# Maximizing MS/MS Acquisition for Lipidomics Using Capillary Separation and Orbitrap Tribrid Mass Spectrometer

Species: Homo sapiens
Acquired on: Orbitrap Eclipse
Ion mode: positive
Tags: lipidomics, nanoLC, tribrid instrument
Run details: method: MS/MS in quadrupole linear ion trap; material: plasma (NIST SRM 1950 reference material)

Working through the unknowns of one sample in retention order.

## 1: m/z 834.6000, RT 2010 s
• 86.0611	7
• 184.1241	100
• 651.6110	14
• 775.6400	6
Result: Ion formula probably C48H85NO8P+. A better scan would help confirm this. (p = 0.68)

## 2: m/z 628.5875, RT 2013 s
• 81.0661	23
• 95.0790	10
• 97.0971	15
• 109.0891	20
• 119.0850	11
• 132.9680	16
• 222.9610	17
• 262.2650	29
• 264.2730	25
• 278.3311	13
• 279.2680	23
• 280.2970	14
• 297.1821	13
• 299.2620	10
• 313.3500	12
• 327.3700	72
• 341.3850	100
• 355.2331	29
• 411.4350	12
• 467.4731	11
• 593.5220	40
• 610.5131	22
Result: Ion formula probably C38H78NO5+. Much of the strong signal is not assigned to this ion.

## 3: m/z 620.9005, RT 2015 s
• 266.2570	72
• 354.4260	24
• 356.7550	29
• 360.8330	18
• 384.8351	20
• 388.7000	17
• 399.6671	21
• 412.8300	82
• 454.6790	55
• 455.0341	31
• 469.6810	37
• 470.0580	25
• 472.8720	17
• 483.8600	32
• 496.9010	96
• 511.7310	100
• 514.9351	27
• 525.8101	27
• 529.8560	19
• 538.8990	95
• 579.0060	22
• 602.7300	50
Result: Reads as inorganic or metal-containing ion. (p = 0.65)
